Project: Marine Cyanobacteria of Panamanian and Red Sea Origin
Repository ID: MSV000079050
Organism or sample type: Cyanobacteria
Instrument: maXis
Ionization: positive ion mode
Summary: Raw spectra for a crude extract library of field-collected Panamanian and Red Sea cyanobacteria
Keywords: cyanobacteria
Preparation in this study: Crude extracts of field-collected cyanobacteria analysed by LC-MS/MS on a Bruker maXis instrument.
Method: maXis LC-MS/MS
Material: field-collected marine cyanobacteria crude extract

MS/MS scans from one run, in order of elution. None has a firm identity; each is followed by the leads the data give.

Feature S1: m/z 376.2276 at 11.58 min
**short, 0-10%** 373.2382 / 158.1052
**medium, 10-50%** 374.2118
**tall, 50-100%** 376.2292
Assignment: Ion formula probably C25H30NO2+.

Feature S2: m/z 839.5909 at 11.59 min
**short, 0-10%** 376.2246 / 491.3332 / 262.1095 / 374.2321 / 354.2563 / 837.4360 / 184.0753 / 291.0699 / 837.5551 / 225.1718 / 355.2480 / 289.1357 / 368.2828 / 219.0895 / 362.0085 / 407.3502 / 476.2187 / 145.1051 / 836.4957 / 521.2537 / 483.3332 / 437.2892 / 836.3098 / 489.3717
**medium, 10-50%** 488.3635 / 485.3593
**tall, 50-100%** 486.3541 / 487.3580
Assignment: Ion C46H84N2O9P+, likely [M+NH4]+ of C46H80NO9P; structure open. Confidence 0.74.
Peak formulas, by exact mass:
  262.1095 C14H16NO4+

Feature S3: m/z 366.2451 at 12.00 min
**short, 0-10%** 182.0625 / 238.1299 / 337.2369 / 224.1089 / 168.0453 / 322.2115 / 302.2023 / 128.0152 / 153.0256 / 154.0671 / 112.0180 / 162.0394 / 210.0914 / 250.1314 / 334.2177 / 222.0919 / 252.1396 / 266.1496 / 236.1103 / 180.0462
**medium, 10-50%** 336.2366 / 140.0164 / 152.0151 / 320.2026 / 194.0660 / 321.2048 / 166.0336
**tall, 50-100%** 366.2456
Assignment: Ion C21H33FNO3+, likely [M+H]+ of C21H32FNO3; structure open. Confidence 0.88.
Peak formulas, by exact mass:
  366.2456 precursor
  336.2366 C20H31FNO2+ loss of CH2O
  334.2177 C20H29FNO2+ loss of CH4O
  320.2026 C19H27FNO2+ loss of C2H6O
  252.1396 C14H19FNO2+ loss of C7H14O
  236.1103 C13H15FNO2+ loss of C8H18O
  224.1089 C12H15FNO2+ loss of C9H18O
  222.0919 C12H13FNO2+ loss of C9H20O
  210.0914 C11H13FNO2+ loss of C10H20O
  182.0625 C9H9FNO2+ loss of C12H24O
  154.0671 C8H9FNO+
  152.0151 C7H3FNO2+
  128.0152 C5H3FNO2+
Candidates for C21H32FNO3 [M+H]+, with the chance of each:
  Florbenazine, COc1cc2c(cc1OCCCF)CCN1CC(CC(C)C)C(O)CC21, p=46%
  none of these, p=54%

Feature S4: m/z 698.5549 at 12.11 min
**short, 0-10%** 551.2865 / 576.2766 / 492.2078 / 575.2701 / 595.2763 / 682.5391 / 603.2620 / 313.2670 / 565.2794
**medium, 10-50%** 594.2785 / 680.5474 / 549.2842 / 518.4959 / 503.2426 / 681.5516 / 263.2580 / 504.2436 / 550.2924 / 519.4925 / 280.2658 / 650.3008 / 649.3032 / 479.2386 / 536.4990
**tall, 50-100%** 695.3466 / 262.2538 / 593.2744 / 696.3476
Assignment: Ion formula probably C40H76NO8+. Some main peaks are unassigned, so the spectrum may be mixed.

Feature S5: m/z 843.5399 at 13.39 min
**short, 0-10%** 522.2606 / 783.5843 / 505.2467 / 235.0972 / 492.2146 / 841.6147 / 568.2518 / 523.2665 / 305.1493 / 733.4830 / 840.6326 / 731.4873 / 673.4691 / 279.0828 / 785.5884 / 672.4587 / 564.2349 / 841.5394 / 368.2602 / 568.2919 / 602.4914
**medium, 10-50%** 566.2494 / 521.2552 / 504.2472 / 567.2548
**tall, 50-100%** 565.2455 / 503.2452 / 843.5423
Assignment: Ion C53H71N4O5+, likely [M+H]+ of C53H70N4O5; structure open. Likely class: Tetrapyrroles and derivatives. This scan alone may not settle the call. Confidence 0.72.
Peak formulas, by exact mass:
  565.2455 C33H33N4O5+
  521.2552 C32H33N4O3+
  503.2452 C32H31N4O2+
  492.2146 C32H30NO4+
  305.1493 C16H21N2O4+
Candidates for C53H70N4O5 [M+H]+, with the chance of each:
  Aristophyll-C, C=Cc1c(C)c2cc3nc(c4c5[nH]c(cc6nc(cc1[nH]2)C(C)=C6CC)c(C)c5C(=O)OC4=O)C(CCC(=O)OCC=C(C)CCCC(C)CCCC(C)CCCC(C)C)C3C, p=28%
  C=CC1=C(C)c2cc3[nH]c(c4c5[nH]c(cc6nc(cc1n2)C(C)=C6CC)c(C)c5C(=O)OC4=O)C(CCC(=O)OCC(C)=CCCC(C)CCCC(C)CCCC(C)CC)C3C, p=4%
  none of these, p=68%

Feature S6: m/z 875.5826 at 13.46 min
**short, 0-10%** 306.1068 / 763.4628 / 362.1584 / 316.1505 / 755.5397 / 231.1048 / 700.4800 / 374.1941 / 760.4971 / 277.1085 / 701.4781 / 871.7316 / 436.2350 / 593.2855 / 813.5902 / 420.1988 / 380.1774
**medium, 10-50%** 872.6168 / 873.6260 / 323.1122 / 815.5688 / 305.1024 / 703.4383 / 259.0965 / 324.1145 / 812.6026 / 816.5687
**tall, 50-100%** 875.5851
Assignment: Ion formula probably C48H84NaO12+. Confidence 0.57.
Peak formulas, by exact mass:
  875.5851 precursor
  813.5902 C47H82NaO9+ loss of CH2O3
  763.4628 C40H68NaO12+ loss of C8H16
  703.4383 C38H64NaO10+ loss of C10H20O2
  277.1085 C15H17O5+

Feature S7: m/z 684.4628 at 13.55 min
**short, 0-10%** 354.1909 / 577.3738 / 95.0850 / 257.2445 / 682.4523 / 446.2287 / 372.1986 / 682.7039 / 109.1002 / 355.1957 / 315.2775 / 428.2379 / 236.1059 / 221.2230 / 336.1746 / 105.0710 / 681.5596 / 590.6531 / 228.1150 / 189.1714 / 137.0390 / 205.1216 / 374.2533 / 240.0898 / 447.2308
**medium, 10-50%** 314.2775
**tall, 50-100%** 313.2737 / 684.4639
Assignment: Ion formula probably C37H67NO8P+. Likely class: Glycerophospholipids. Confidence 0.58.
Peak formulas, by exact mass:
  684.4639 precursor
  446.2287 C21H37NO7P+
  313.2737 C19H37O3+
  109.1002 C8H13+
  95.0850 C7H11+

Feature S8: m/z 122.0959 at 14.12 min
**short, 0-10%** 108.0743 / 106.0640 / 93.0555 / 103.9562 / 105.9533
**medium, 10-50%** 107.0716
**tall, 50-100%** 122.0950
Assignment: [M+H]+ of C8H11N; a weak lead is N,N-Dimethylaniline, CN(C)c1ccccc1 or something close to it. Likely class: Pyridines and derivatives. Confidence 0.56.
Peak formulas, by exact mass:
  122.0950 precursor
  106.0640 C7H8N+ loss of CH4
Candidates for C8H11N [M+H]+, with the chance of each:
  N,N-Dimethylaniline, CN(C)c1ccccc1, p=28%
  2,4,6-Trimethylpyridine, Cc1cc(C)nc(C)c1, p=5%
  none of these, p=67%
